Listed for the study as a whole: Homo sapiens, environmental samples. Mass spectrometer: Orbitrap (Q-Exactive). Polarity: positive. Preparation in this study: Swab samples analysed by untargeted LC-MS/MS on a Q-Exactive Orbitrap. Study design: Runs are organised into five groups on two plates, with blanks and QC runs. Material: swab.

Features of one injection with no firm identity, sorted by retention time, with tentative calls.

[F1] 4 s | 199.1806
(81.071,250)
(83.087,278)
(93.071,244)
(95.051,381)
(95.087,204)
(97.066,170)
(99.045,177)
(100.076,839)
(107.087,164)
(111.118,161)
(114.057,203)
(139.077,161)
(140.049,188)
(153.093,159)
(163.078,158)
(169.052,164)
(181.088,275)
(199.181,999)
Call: Ion formula probably C11H23N2O+. This ion alone may not settle the call.

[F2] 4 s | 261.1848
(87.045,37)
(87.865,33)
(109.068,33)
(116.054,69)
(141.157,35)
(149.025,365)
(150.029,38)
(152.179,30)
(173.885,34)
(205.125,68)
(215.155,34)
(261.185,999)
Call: Ion formula probably C17H25O2+. This scan alone may not settle the call.

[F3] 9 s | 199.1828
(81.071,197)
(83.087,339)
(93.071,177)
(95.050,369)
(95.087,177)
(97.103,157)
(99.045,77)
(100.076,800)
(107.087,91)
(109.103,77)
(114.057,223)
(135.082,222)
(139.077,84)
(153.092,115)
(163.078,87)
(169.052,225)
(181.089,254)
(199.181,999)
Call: Low-mass fragments fit 100.076 C5H10NO+.

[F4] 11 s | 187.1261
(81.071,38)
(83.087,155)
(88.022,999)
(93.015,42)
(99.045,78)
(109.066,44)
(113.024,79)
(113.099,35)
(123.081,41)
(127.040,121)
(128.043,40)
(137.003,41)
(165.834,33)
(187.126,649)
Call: Likely 3-cyclohexyl-1,1-dimethylthiourea, CN(C)C(=S)NC1CCCCC1 (C9H18N2S, [M+H]+). This scan alone may not settle the call. Estimated probability 0.71.
Peak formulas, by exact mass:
88.022 = C3H6NS+ loss of C6H13N
187.126 = precursor
Structure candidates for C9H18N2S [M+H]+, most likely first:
3-cyclohexyl-1,1-dimethylthiourea, CN(C)C(=S)NC1CCCCC1 (0.71)
none of these (0.29)

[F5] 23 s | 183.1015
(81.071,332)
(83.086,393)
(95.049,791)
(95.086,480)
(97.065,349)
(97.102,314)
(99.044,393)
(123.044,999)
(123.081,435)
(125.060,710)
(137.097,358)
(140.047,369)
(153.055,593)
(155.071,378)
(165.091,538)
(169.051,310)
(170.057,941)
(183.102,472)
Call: Likely formula C10H14O3 ([M+H]+, ion C10H15O3+). Estimated probability 0.85.
Peak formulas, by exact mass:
83.086 = C6H11+
95.049 = C6H7O+ loss of C4H8O2
95.086 = C7H11+ loss of C3H4O3
97.065 = C6H9O+ loss of C4H6O2
99.044 = C5H7O2+ loss of C5H8O
123.044 = C7H7O2+ loss of C3H8O
123.081 = C8H11O+ loss of C2H4O2
125.060 = C7H9O2+ loss of C3H6O
137.097 = C9H13O+ loss of CH2O2
140.047 = C7H8O3+•
153.055 = C8H9O3+ loss of C2H6
155.071 = C8H11O3+ loss of C2H4
165.091 = C10H13O2+ loss of H2O
183.102 = precursor

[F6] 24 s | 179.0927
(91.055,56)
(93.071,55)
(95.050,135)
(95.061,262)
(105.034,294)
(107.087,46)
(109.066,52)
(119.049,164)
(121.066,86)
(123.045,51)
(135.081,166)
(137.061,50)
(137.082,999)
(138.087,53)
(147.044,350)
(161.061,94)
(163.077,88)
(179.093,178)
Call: Ion formula probably C8H11N4O+. This scan alone may not settle the call. Estimated probability 0.78.
Peak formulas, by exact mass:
95.061 = C5H7N2+ loss of C3H4N2O
137.082 = C6H9N4+ loss of C2H2O
179.093 = precursor

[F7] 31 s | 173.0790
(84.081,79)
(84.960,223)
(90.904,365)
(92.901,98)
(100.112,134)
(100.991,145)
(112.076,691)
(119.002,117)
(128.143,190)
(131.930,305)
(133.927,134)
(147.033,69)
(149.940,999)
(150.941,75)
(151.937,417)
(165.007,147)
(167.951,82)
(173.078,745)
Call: No confident match or formula.

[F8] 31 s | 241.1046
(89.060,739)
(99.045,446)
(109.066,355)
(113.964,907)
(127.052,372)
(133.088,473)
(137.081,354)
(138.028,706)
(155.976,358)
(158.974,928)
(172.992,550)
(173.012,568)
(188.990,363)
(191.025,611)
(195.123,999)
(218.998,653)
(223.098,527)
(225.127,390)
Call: Low-mass fragments fit 137.081 C5H13O4+, 89.060 C4H9O2+. Possible markers: 89.060 (polyethylene glycol unit).
